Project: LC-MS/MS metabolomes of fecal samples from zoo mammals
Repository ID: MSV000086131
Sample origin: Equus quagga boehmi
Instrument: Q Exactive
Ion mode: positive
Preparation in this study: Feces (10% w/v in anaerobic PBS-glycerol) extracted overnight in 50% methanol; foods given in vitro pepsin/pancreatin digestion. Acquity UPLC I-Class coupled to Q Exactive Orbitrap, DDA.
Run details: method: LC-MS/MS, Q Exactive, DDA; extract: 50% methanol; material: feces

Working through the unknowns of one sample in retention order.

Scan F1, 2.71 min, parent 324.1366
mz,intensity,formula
106.0651,100,C7H8N+ from *C(N)c1ccccc1
307.1106,66,C15H19N2O3S+ loss of NH3
175.0865,66,C10H11N2O+
174.0583,65,C7H12NO2S+ from *CC1NC(C(=O)O)C(C)(C)S1
189.0691,52,C7H13N2O2S+ from *NCC1NC(C(=O)O)C(C)(C)S1
160.0427,50,C6H10NO2S+ from *C1NC(C(=O)O)C(C)(C)S1
147.0917,36,C9H11N2+
279.1157,36,C14H19N2O2S+ loss of CH3NO
151.0865,33,C8H11N2O+ from *NC(=O)C(N)c1ccccc1
324.1377,30,C15H22N3O3S+ (precursor)
Interpretation: Likely CC1(C)SC(CNC(=O)C(N)c2ccccc2)NC1C(=O)O (C15H21N3O3S, [M+H]+).
Chance of each structure for C15H21N3O3S [M+H]+: CC1(C)SC(CNC(=O)C(N)c2ccccc2)NC1C(=O)O (0.71); none of these (0.29)

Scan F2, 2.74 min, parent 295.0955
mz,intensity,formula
295.0965,100,C18H15O4+ (precursor)
195.1127,81,
253.0856,52,C16H13O3+ loss of C2H2O
249.0908,47,C17H13O2+ loss of CH2O2
277.0859,29,C18H13O3+ loss of H2O
101.0597,19,
267.1010,17,C17H15O3+ loss of CO
231.0804,17,C17H11O+ loss of CH2O2 + H2O
251.0699,15,C16H11O3+ loss of C2H4O
211.0750,13,C14H11O2+ loss of C4H4O2
Interpretation: Composition C18H15O4+; not identified further.

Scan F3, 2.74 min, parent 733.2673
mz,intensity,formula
331.1171,100,C18H19O6+
295.0962,57,C18H15O4+
313.1060,50,C18H17O5+
349.1269,9,C18H21O7+
249.0909,8,C17H13O2+
271.0959,7,C16H15O4+
253.0838,7,
313.0718,4,
267.1016,3,
Interpretation: Tentative composition C36H45O16+.
Chance of each structure for C18H22O8 [2M+H]+: 2-[[4-(2,4-dicarboxybutyl)phenyl]methyl]pentanedioic acid, O=C(O)CCC(Cc1ccc(CC(CCC(=O)O)C(=O)O)cc1)C(=O)O (0.07); COc1cc(O)c2c(c1)C1=CC(O)(CC(O)CO)C(O)CC1(C)OC2=O (in silico) (0.06); 3-[2,3,4-tris(2-carboxyethyl)phenyl]propanoic acid, O=C(O)CCc1ccc(CCC(=O)O)c(CCC(=O)O)c1CCC(=O)O (0.03); none of these (0.84)

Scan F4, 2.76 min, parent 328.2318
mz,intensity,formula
89.0597,100,C4H9O2+
133.0859,73,C6H13O3+
310.1282,52,
283.1743,20,C12H27O7+ loss of C2H7N
177.1117,14,C8H17O4+
194.0810,10,
84.0809,8,
222.0764,8,
122.0604,7,
130.0868,4,
Interpretation: Tentative composition C14H34NO7+.
Chance of each structure for C14H30O7 [M+NH4]+: CCOCCOCCOCCOCCOCCOCCO (0.08); CCC(O)COCCOCCOCCOCCOCCO (0.04); none of these (0.88)

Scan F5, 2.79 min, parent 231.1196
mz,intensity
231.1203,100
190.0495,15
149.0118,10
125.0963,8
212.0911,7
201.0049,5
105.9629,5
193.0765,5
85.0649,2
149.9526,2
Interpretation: Unknown.

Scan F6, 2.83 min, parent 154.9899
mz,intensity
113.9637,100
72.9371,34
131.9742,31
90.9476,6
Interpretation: Reads as inorganic or metal-containing ion.

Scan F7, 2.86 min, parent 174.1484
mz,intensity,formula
156.1382,100,C9H18NO+ loss of H2O
174.1487,58,C9H20NO2+ (precursor)
156.1023,13,
69.0699,7,C5H9+
121.1011,6,C9H13+ loss of 2 H2O + NH3
139.1116,5,C9H15O+ loss of H2O + NH3
112.0280,5,
97.1011,5,C7H13+ loss of C2H7NO2
93.0698,4,
81.0698,3,
Interpretation: Tentatively 9-aminononanoic acid, NCCCCCCCCC(=O)O (C9H19NO2, [M+H]+).
Chance of each structure for C9H19NO2 [M+H]+: 9-aminononanoic acid, NCCCCCCCCC(=O)O (0.68); none of these (0.32)

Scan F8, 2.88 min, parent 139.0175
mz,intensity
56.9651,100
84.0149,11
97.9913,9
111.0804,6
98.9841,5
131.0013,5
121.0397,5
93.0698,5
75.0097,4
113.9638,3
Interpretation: Reads as calcium adduct ion (CaC4H7N2O+).

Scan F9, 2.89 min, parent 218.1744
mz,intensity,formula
218.1748,100,C11H24NO3+ (precursor)
200.1643,33,C11H22NO2+ loss of H2O
149.0121,19,
182.1539,14,C11H20NO+ loss of 2 H2O
177.0069,12,
131.0015,7,
167.0227,5,
112.0756,4,C6H10NO+
81.0004,3,
195.0174,3,
Interpretation: Tentatively 9-(2-hydroxyethylamino)nonanoic acid, O=C(O)CCCCCCCCNCCO (C11H23NO3, [M+H]+).
Chance of each structure for C11H23NO3 [M+H]+: 9-(2-hydroxyethylamino)nonanoic acid, O=C(O)CCCCCCCCNCCO (0.50); 8-(3-hydroxypropylamino)octanoic acid, O=C(O)CCCCCCCNCCCO (0.03); 11-(hydroxyamino)undecanoic acid, O=C(O)CCCCCCCCCCNO (0.03); none of these (0.44)

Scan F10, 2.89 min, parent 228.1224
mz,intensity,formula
210.1123,100,C11H16NO3+ loss of H2O
182.1174,15,C10H16NO2+ loss of CH2O2
166.0862,12,C9H12NO2+ loss of C2H6O2
128.0706,12,C6H10NO2+
100.0756,10,C5H10NO+
164.9846,9,
113.9636,7,
105.0699,6,C8H9+
209.0605,5,
140.0705,5,C7H10NO2+ loss of C4H8O2
Interpretation: C11H18NO4+; most likely C11H17NO4 as [M+H]+. No structure assigned.

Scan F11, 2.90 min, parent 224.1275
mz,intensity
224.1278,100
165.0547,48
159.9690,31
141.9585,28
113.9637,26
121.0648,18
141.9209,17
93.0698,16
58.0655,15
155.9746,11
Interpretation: Composition C12H18NO3+; not identified further. A better scan would help confirm this.

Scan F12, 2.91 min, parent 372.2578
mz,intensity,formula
89.0597,100,C4H9O2+
133.0860,86,C6H13O3+
129.0549,21,C6H9O3+
111.0441,19,C6H7O2+
177.1123,15,C8H17O4+
101.0598,14,C5H9O2+
84.0809,14,
147.0654,11,C6H11O4+
70.0654,11,
327.2005,4,C14H31O8+ loss of C2H7N
Interpretation: Tentatively CCOCCOCCOCCOCCOCCOCCOCCO (C16H34O8, [M+NH4]+). A better scan would help confirm this.
Chance of each structure for C16H34O8 [M+NH4]+: CCOCCOCCOCCOCCOCCOCCOCCO (0.51); none of these (0.49)

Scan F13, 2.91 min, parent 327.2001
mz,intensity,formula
89.0597,100,C4H9O2+ from *CCOCCO
133.0859,47,C6H13O3+ from *CCOCCOCCO
210.1120,9,
70.0651,8,
230.1388,7,
192.1019,6,
84.0808,6,
268.1237,5,
309.0388,5,
281.0810,4,
Interpretation: heptaethylene glycol, OCCOCCOCCOCCOCCOCCOCCO; C14H30O8, [M+H]+. No standard was run. Class: Organooxygen compounds. A better scan would help confirm this.
Chance of each structure for C14H30O8 [M+H]+: heptaethylene glycol, OCCOCCOCCOCCOCCOCCOCCO (0.92); none of these (0.08)

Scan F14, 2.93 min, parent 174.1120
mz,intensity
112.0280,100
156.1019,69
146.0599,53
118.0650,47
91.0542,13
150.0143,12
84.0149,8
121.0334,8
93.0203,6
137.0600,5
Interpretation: C8H16NO3+; most likely C8H15NO3 as [M+H]+. No structure assigned.

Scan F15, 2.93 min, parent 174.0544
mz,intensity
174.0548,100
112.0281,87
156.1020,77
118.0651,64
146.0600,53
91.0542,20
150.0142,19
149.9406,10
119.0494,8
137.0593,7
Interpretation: Tentative composition C10H8NO2+.

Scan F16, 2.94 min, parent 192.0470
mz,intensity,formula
114.0008,100,C4H4NOS+ loss of C6H6
105.9630,69,
164.0529,39,C9H10NS+ loss of CO
192.0479,31,C10H10NOS+ (precursor)
128.0192,28,
149.9527,20,
74.0059,16,C2H4NS+
167.9633,14,
107.9598,9,
147.0261,6,C9H7S+ loss of CH3NO
Interpretation: Tentative composition C10H10NOS+. The call may need more than this one scan.

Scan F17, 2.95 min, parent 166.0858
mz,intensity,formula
166.0862,100,C9H12NO2+ (precursor)
138.0913,97,C8H12NO+ loss of CO
84.9597,12,
95.0854,11,C7H11+ loss of C2HNO2
102.0219,11,
120.0808,8,C8H10N+ loss of CH2O2
125.9535,6,
123.9548,5,
142.9670,5,
101.0252,4,
Interpretation: Tentative composition C9H12NO2+.

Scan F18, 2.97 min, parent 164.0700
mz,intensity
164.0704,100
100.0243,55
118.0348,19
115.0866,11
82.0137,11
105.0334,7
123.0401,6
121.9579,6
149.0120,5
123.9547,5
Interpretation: Tentative composition C9H10NO2+. The call may need more than this one scan.

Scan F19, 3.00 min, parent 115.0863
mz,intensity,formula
115.0866,100,C5H11N2O+ (precursor)
58.0654,21,C3H8N+ loss of C2H3NO
87.0917,15,C4H11N2+ loss of CO
56.0498,3,C3H6N+ loss of C2H5NO
Interpretation: Tentatively 1,3-Dimethyl-2-imidazolidinone, CN1CCN(C)C1=O (C5H10N2O, [M+H]+).
Chance of each structure for C5H10N2O [M+H]+: 1,3-Dimethyl-2-imidazolidinone, CN1CCN(C)C1=O (0.68); 1-methylpiperazin-2-one, CN1CCNCC1=O (0.07); none of these (0.25)

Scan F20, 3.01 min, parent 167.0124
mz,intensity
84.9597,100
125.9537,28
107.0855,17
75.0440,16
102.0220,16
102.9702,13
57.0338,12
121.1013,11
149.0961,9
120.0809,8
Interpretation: Reads as inorganic or metal-containing ion. A better scan would help confirm this.

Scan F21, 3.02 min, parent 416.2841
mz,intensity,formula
89.0597,100,C4H9O2+
133.0859,79,C6H13O3+
70.0653,15,
177.1120,15,C8H17O4+
84.0808,6,
86.0965,5,
87.0442,4,C4H7O2+
130.0860,4,
116.0705,4,
327.0121,4,
Interpretation: C18H42NO9+; most likely C18H38O9 as [M+NH4]+. No structure assigned. A better scan would help confirm this.
Chance of each structure for C18H38O9 [M+NH4]+: 3,6,9,12,15,18,21,24-octaoxahexacosan-1-ol, CCOCCOCCOCCOCCOCCOCCOCCOCCO (0.30); none of these (0.70)

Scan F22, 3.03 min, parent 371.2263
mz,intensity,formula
89.0597,100,C4H9O2+ from *CCOCCO
133.0860,40,C6H13O3+ from *CCOCCOCCO
129.0546,21,C6H9O3+
111.0441,17,C6H7O2+
101.0597,13,C5H9O2+
147.0655,13,C6H11O4+
269.2223,7,
84.0807,7,
86.0967,3,
Interpretation: Likely Octaethylene glycol, OCCOCCOCCOCCOCCOCCOCCOCCO (C16H34O9, [M+H]+).
Chance of each structure for C16H34O9 [M+H]+: Octaethylene glycol, OCCOCCOCCOCCOCCOCCOCCOCCO (0.83); none of these (0.17)

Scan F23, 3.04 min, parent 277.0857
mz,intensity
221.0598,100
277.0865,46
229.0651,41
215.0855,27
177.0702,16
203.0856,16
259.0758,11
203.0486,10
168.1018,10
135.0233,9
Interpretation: Mass differences fit H2O to 259.0758, C2H2O3 to 203.0856. Ranked ion formulas (unconfirmed): C18H13O3+ (score 0.78, explains 64%). Assuming C18H13O3+: assigned ions: 259.0758 C18H11O2+, 229.0651 C17H9O+, 221.0598 C15H9O2+, 215.0855 C17H11+, 203.0856 C16H11+, 177.0702 C14H9+.

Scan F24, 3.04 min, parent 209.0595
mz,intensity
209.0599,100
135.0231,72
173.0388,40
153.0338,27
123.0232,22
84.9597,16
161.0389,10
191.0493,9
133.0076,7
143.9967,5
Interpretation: Reads as calcium adduct ion (CaC8H13N2O2+). A better scan would help confirm this.

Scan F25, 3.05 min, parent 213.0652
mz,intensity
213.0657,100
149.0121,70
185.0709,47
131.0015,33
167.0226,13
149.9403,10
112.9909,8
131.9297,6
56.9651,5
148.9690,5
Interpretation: Tentative composition C12H9N2O2+. The call may need more than this one scan.

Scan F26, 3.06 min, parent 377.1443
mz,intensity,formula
243.0874,100,C12H11N4O2+ from *n1c2nc(=O)[nH]c(=O)c-2nc2cc(C)c(C)cc21
377.1455,72,C17H21N4O6+ (precursor)
160.0965,38,C7H14NO3+
299.0918,28,
358.2204,11,
301.1345,10,
84.0809,10,C5H10N+
86.0602,9,C4H8NO+
70.0652,8,C4H8N+
317.1035,8,
Interpretation: Likely Riboflavin, Cc1cc2nc3c(=O)[nH]c(=O)nc-3n(CC(O)C(O)C(O)CO)c2cc1C (C17H20N4O6, [M+H]+).
Chance of each structure for C17H20N4O6 [M+H]+: Riboflavin, Cc1cc2nc3c(=O)[nH]c(=O)nc-3n(CC(O)C(O)C(O)CO)c2cc1C (0.83); Cc1cc2nc3[nH]c(=O)n(CC(O)C(O)C(O)CO)c(=O)c3nc2cc1C (0.04); Cc1cccc2c1nc1c(=O)n(C)c(=O)nc-1n2CC(O)C(O)C(O)CO (0.03); none of these (0.10)

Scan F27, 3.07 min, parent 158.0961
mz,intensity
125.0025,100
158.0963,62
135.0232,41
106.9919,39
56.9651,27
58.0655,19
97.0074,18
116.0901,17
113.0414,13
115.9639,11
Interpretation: Composition C11H12N+; not identified further. May be an in-source fragment. Much of the strong signal is not assigned to this ion.

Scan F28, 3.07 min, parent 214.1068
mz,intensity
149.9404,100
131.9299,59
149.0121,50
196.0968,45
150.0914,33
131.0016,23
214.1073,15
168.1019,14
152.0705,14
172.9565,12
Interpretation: Tentative composition C10H16NO4+. Much of the strong signal is not assigned to this ion.

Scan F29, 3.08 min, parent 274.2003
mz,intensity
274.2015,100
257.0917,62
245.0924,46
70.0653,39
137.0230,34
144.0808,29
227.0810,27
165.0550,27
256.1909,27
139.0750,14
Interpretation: Tentative composition C14H28NO4+.

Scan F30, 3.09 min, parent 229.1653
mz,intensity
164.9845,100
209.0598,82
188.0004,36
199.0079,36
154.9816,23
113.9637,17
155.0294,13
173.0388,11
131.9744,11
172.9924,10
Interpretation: Tentative composition C10H21N4O2+. The call may need more than this one scan. Much of the strong signal is not assigned to this ion.

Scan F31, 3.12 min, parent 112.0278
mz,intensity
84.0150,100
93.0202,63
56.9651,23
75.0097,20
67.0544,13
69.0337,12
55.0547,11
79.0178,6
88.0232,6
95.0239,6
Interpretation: Low-mass fragments fit 95.0239 C4H3N2O+.

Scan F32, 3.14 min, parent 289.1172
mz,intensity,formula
216.1018,100,C13H14NO2+ loss of C2H3NO2
272.0912,44,C15H14NO4+ loss of NH3
170.0965,31,C12H12N+
180.0807,15,C13H10N+
210.0913,14,C14H12NO+ loss of CH5NO3
188.0707,12,C11H10NO2+
226.0861,10,C14H12NO2+ loss of CH5NO2
289.1186,6,C15H17N2O4+ (precursor)
198.0913,6,C13H12NO+ loss of C2H5NO3
182.0963,5,C13H12N+
Interpretation: Tentatively O=C(O)CCC1NC(C(=O)O)Cc2c1[nH]c1ccccc21 (C15H16N2O4, [M+H]+).
Chance of each structure for C15H16N2O4 [M+H]+: O=C(O)CCC1NC(C(=O)O)Cc2c1[nH]c1ccccc21 (0.59); O=C(O)CCC1(C(=O)O)NCCc2c1[nH]c1ccccc21 (0.04); none of these (0.37)

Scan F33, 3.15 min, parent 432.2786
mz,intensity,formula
89.0596,100,C4H9O2+ from *CCOCCO
133.0858,63,C6H13O3+ from *CCOCCOCCO
72.0809,17,
130.0862,8,
84.0809,8,
70.0653,7,
177.1119,6,C8H17O4+ from *CCOCCOCCOCCO
207.1388,5,C13H19O2+
128.0705,5,
369.8176,4,
Interpretation: Likely Nonaethylene glycol, OCCOCCOCCOCCOCCOCCOCCOCCOCCO (C18H38O10, [M+NH4]+).
Chance of each structure for C18H38O10 [M+NH4]+: Nonaethylene glycol, OCCOCCOCCOCCOCCOCCOCCOCCOCCO (0.83); none of these (0.17)

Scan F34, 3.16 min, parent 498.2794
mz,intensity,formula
498.2812,100,C24H40N3O8+ (precursor)
452.2765,28,C23H38N3O6+ loss of CH2O2
156.0768,18,C6H10N3O2+
110.0713,11,C5H8N3+
480.2684,9,C24H38N3O7+ loss of H2O
434.2625,4,
84.0810,3,C5H10N+
363.6518,2,
399.2025,2,C20H31O8+ loss of C4H9N3
116.0699,2,C5H10NO2+
Interpretation: Tentative composition C24H40N3O8+. Class: Carboxylic acids and derivatives.
